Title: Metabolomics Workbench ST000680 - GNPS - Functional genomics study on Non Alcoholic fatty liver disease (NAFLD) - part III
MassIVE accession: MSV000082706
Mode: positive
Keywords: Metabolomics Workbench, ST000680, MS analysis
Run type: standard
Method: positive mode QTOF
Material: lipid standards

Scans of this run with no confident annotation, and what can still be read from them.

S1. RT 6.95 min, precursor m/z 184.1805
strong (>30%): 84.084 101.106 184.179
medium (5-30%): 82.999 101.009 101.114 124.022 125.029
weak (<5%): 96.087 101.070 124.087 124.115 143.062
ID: Fragments with one fitting formula: 101.106 C5H13N2+. No confident formula. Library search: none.

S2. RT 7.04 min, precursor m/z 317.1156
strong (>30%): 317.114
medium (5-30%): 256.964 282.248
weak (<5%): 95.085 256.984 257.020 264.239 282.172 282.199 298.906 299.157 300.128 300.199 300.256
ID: Fragments with one fitting formula: 95.085 C7H11+. No confident formula. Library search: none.

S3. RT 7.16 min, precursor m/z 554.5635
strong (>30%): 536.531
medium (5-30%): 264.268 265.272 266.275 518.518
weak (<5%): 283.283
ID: Candidate ion formulas, none certain: C39H72N+, score 0.13. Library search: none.

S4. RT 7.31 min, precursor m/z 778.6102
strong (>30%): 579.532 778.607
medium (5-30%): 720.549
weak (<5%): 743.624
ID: Tentative composition C44H86NNaO6P+. Another ion of the same compound would help confirm this.

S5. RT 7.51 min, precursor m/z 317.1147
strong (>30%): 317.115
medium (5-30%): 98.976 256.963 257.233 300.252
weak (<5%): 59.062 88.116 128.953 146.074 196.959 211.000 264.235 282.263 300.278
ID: Tentative composition C16H22KO4+. Another ion of the same compound would help confirm this.

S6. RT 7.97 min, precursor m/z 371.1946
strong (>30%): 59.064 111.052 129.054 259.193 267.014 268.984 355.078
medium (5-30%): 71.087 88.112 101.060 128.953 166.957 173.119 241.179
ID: Fragments with one fitting formula: 101.060 C5H9O2+, 88.112 C5H14N+. No confident formula. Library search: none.

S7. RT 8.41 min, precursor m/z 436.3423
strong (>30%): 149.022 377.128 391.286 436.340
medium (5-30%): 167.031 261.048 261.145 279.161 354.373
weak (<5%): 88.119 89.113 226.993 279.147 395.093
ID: Composition C26H46NO4+; not identified further. This scan alone may not settle the call.

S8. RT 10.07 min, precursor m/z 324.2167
strong (>30%): 149.022 [C8H5O3+ (C10H25NO lost)] 279.159 [C16H23O4+ (C2H7N lost)] 324.219 [C18H30NO4+ (precursor)]
medium (5-30%): 205.085 307.254
weak (<5%): 223.109 282.177
ID: Tentative composition C18H30NO4+. This spectrum alone may not be enough to confirm it. (p = 0.77).
Possible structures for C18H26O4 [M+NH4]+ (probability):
- 0.28 Dipentyl phthalate, CCCCCOC(=O)c1ccccc1C(=O)OCCCCC
- 0.72 other

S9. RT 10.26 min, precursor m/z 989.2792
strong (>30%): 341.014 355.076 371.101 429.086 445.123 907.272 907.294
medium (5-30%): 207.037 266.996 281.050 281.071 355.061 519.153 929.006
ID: Likely siloxane background ion. This scan alone may not settle the call. (p = 0.93)

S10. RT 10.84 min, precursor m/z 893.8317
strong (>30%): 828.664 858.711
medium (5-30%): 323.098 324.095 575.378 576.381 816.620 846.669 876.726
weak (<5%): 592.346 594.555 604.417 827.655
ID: Tentative composition C56H110NO6+. What was isolated is the M+1 isotope of that ion.

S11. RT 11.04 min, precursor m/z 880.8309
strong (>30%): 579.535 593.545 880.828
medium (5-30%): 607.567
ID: Composition C55H110NO6+; not identified further.

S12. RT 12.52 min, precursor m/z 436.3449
strong (>30%): 149.024 [C8H5O3+] 377.130 391.282 [C24H39O4+ (C2H7N lost)] 436.341 [C26H46NO4+ (precursor)]
medium (5-30%): 167.034 [C8H7O4+] 217.050 261.040
weak (<5%): 71.088 88.115
ID: Likely formula C26H42O4 ([M+NH4]+, ion C26H46NO4+). Class: Benzene and substituted derivatives. This scan alone may not settle the call. (p = 0.76)
